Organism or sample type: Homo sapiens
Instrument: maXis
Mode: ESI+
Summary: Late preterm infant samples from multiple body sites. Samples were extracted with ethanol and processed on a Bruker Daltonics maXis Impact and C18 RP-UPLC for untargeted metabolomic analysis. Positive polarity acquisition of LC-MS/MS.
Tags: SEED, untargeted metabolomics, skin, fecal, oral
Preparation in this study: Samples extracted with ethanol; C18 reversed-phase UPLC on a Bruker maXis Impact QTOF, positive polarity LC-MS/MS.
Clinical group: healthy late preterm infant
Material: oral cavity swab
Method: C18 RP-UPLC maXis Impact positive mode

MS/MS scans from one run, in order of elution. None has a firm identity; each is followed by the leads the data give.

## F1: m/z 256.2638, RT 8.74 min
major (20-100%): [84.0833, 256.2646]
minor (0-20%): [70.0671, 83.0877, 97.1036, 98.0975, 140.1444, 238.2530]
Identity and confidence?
Likely formula C16H33NO ([M+H]+, ion C16H34NO+).
Peaks:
- 70.0671: C4H8N+
- 98.0975: C6H12N+
- 140.1444: C9H18N+
- 238.2530: C16H32N+ (loss of H2O)
- 256.2646: C16H34NO+ (precursor)

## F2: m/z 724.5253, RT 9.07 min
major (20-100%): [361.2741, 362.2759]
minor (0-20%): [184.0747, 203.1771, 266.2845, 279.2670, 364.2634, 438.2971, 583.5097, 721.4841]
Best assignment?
Composition C41H75NO7P+; not identified further. Class: Glycerophospholipids. A better scan would help confirm this.
Peaks:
- 203.1771: C15H23+
- 266.2845: C18H36N+
- 279.2670: C19H35O+
- 361.2741: C23H37O3+
- 438.2971: C21H45NO6P+
- 583.5097: C39H67O3+

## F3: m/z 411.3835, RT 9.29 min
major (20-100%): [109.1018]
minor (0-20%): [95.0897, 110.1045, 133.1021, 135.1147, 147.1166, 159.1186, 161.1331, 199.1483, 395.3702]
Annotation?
Likely formula C26H50O3 ([M+H]+, ion C26H51O3+). A better scan would help confirm this.
Peaks:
- 109.1018: C8H13+
- 133.1021: C10H13+
- 147.1166: C11H15+
- 159.1186: C12H15+
- 161.1331: C12H17+

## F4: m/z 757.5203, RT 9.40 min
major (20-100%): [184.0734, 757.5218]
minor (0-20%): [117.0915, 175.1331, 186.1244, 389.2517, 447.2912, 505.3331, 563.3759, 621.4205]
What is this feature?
Tentative composition C42H75N2NaO6P+. This ion alone may not settle the call.
Peaks:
- 117.0915: C6H13O2+
- 175.1331: C9H19O3+
- 186.1244: C11H17NNa+
- 757.5218: C42H75N2NaO6P+ (precursor)

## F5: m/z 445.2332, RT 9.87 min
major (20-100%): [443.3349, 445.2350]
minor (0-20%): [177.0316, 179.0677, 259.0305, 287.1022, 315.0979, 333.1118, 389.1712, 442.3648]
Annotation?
Tentative composition C20H39NaO7P+. Some main peaks are unassigned, so the spectrum may be mixed.

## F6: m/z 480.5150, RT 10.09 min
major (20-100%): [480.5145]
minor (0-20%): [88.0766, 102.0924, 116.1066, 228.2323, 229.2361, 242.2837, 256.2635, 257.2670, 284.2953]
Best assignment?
Likely formula C32H65NO ([M+H]+, ion C32H66NO+). Class: Fatty Acyls.
Peaks:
- 88.0766: C4H10NO+
- 102.0924: C5H12NO+
- 116.1066: C6H14NO+
- 228.2323: C14H30NO+
- 242.2837: C16H36N+
- 256.2635: C16H34NO+
- 284.2953: C18H38NO+
- 480.5145: C32H66NO+ (precursor)
Chance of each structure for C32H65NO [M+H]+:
- N-hexadecylhexadecanamide, CCCCCCCCCCCCCCCCNC(=O)CCCCCCCCCCCCCCC 0.30
- N-octadecyltetradecanamide, CCCCCCCCCCCCCCCCCCNC(=O)CCCCCCCCCCCCC 0.29
- N-tetradecyloctadecanamide, CCCCCCCCCCCCCCCCCC(=O)NCCCCCCCCCCCCCC 0.03
- not listed 0.38

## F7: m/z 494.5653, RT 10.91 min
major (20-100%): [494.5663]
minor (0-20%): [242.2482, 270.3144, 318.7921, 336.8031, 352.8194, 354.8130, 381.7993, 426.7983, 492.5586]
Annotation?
Likely inorganic or metal-containing ion.

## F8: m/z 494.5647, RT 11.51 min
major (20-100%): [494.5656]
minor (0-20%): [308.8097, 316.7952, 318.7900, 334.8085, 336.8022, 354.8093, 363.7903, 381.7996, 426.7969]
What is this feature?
Likely inorganic or metal-containing ion.
